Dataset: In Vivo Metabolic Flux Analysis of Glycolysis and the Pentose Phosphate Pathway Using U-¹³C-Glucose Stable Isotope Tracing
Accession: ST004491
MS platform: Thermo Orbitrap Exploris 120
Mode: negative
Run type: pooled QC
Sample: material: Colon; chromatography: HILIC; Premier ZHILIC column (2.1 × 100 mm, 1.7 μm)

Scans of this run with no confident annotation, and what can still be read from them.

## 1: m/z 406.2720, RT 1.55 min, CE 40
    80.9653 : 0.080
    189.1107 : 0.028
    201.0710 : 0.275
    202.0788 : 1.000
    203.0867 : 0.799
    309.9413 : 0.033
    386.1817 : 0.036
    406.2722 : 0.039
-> Composition C20H41NO5P-; not identified further. This ion alone may not settle the call. The spectrum may be mixed.

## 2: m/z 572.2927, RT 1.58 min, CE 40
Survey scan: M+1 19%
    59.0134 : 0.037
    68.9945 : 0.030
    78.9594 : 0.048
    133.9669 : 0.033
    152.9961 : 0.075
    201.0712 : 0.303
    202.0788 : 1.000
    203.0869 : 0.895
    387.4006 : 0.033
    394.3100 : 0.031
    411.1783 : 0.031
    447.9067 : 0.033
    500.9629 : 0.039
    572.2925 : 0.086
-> Tentatively the lipid LPI 16:0 (C25H49O12P, [M-H]-). What was isolated is the M+1 isotope of that ion. Confidence 0.61.

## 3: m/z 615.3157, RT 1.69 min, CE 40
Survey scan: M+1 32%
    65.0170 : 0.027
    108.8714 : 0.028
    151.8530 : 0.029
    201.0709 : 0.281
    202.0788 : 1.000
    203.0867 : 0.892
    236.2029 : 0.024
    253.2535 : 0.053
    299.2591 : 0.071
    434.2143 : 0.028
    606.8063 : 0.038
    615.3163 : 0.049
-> Tentative formulas, best first: C34H47O10-, score 0.23.

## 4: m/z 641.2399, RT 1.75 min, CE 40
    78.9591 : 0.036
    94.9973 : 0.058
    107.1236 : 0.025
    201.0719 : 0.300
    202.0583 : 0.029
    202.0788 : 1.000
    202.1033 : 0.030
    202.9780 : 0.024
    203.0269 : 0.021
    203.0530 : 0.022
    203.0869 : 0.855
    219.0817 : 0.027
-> Tentative formulas, best first: C33H36F3N4O4S-, score 0.17. The spectrum may be mixed.

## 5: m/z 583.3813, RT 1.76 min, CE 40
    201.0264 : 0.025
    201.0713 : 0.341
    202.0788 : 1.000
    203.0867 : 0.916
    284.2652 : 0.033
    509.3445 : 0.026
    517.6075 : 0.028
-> Tentatively the lipid LPC 18:0 (C26H54NO7P, [M+CH3COO]-). What was isolated is the M+1 isotope of that ion. Confidence 0.61. The spectrum may be mixed.

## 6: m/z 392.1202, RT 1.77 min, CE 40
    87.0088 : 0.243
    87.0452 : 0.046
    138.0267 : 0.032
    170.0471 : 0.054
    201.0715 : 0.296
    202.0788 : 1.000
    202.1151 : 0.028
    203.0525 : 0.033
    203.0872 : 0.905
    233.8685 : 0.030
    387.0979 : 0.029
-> By mass alone: 87.0088 C3H3O3-. The spectrum may be mixed.

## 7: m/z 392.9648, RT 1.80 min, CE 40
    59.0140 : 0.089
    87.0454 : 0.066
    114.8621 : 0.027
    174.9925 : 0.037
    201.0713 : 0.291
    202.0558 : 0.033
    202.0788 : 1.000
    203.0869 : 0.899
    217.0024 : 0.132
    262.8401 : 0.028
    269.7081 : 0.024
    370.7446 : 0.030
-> Tentative formulas, best first: C16H11BrClN2O3-, score 0.12. By mass alone: 87.0454 C4H7O2-, 59.0140 C2H3O2-. The spectrum may be mixed.

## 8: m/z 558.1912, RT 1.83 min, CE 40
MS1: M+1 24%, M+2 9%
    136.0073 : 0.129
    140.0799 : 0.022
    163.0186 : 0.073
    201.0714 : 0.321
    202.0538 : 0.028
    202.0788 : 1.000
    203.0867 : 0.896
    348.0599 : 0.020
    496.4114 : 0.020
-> Tentative formulas, best first: C27H32N3O8S-, score 0.65. The first would be C27H33N3O8S as [M-H]-.
